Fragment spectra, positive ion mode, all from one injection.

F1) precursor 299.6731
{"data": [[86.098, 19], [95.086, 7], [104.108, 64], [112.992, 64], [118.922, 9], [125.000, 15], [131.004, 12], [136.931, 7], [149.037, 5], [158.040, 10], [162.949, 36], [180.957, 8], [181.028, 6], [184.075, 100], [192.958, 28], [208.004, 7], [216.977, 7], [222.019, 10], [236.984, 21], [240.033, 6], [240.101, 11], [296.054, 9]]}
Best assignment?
Low-mass fragments fit 95.086 C7H11+, 86.098 C5H12N+. Elutes at 7.1 min.

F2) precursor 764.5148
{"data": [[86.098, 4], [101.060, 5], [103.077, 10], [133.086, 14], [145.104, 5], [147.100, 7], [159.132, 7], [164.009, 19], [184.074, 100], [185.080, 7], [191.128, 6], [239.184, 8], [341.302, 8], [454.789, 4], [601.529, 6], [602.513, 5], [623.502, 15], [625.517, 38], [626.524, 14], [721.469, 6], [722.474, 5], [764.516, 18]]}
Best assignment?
Ion formula probably C43H75NO8P+. Likely class: Glycerophospholipids. Elutes at 8.9 min.
Assigned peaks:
- 101.060 C5H9O2+
- 191.128 C9H19O4+

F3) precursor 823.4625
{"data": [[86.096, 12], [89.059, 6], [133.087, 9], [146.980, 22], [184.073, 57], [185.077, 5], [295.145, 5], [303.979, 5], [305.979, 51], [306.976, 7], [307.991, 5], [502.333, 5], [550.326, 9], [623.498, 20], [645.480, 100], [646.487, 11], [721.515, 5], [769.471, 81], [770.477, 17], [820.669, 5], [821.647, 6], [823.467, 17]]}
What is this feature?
Low-mass fragments fit 133.087 C6H13O3+, 89.059 C4H9O2+, 86.096 C5H12N+. Elutes at 9.5 min.

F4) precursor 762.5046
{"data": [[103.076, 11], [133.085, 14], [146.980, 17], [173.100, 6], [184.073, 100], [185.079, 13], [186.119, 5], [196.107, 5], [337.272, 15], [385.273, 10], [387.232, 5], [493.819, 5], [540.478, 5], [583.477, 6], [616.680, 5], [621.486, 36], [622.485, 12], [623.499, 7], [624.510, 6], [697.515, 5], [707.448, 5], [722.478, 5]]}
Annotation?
Ion formula probably C43H73NO8P+. Likely class: Glycerophospholipids. Elutes at 9.4 min.
Assigned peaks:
- 103.076 C5H11O2+
- 385.273 C18H42O6P+
- 540.478 C36H62NO2+
- 722.478 C40H69NO8P+ (C3H4 lost)

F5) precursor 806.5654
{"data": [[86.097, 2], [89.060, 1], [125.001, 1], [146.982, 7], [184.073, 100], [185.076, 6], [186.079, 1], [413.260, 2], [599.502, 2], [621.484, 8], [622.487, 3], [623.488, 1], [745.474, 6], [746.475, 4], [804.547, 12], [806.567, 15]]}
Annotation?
C46H81NO8P+; most likely C46H80NO8P as [M+H]+. No structure assigned. Likely class: Glycerophospholipids. This scan alone may not settle the call. Elutes at 9.2 min.

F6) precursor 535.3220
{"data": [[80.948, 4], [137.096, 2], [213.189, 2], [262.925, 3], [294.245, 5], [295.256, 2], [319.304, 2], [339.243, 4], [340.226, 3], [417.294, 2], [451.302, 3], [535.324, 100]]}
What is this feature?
Ion formula probably C28H48NaO8+. This ion alone may not settle the call. Elutes at 8.1 min.

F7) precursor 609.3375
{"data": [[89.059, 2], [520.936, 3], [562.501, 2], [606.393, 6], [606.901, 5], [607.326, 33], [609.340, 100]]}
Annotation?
The ion is C34H50NaO8+. This ion alone may not settle the call. Elutes at 7.4 min.

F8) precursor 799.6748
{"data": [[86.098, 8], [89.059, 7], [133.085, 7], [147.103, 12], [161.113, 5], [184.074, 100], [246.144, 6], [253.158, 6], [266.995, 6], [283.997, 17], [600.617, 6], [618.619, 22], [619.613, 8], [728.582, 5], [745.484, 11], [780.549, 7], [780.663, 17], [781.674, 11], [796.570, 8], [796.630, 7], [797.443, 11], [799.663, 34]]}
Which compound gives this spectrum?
Low-mass fragments fit 147.103 C7H15O3+, 86.098 C5H12N+. Elutes at 9.4 min.

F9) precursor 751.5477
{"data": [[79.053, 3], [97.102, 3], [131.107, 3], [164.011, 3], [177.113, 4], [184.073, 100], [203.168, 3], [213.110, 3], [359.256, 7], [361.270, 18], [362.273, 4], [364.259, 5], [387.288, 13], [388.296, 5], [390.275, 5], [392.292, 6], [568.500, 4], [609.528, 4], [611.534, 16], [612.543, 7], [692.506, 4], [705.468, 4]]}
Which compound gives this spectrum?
Ion formula probably C43H77NO7P+. The selected precursor is its M+1 isotope peak. Elutes at 9.5 min.

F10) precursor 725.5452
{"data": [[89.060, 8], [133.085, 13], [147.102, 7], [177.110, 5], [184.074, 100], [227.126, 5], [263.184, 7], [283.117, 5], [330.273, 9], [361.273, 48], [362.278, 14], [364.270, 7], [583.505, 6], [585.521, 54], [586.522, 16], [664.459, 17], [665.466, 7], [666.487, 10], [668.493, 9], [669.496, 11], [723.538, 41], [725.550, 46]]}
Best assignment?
Ion formula probably C39H77N2NaO6P+. The selected precursor is its M+2 isotope peak. Elutes at 9.3 min.

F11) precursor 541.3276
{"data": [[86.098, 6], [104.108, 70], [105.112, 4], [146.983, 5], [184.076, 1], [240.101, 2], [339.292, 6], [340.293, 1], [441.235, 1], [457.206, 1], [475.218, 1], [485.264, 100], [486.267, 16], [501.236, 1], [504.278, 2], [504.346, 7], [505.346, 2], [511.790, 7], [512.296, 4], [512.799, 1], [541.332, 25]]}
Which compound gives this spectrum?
Low-mass fragments fit 104.108 C5H14NO+, 86.098 C5H12N+. Often a marker: 104.108 (choline); isomers are possible. Elutes at 6.6 min.

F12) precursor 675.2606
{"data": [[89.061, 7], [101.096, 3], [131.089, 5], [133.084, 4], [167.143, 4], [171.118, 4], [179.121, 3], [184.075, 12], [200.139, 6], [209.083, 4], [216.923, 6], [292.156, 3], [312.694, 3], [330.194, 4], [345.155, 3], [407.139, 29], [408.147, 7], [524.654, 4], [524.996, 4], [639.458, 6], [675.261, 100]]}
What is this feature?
Low-mass fragments fit 171.118 C13H15+, 89.061 C4H9O2+. Often a marker: 89.061 (polyethylene glycol unit); isomers are possible. Elutes at 8.8 min.

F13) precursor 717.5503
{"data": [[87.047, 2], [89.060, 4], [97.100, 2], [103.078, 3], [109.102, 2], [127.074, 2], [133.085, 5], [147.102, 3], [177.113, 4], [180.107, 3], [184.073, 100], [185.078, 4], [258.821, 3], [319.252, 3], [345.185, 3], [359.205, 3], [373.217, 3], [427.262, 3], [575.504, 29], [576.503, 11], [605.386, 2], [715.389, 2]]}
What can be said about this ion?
Ion formula probably C39H78N2O7P+. Elutes at 9.0 min.
Assigned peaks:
- 576.503 C36H66NO4+

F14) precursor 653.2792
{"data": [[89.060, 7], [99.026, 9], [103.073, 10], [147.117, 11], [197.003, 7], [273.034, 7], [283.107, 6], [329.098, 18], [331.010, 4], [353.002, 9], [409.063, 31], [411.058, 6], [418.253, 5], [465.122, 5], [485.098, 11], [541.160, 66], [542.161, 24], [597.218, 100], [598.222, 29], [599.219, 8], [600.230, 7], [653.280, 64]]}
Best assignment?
Low-mass fragments fit 147.117 C11H15+, 89.060 C4H9O2+. Elutes at 8.8 min.

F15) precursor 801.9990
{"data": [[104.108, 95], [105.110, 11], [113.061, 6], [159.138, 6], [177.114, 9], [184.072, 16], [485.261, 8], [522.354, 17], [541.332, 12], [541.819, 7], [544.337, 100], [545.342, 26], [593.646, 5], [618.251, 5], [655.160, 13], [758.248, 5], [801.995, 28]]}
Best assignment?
Low-mass fragments fit 113.061 C6H9O2+, 104.108 C5H14NO+. Often a marker: 104.108 (choline); isomers are possible. Elutes at 6.6 min.

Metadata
Species: Homo sapiens
Acquired on: maXis
Material: blood serum
Clinical group: inflammatory bowel disease
Study: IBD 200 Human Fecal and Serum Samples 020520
Tags: human, fecal, IBD
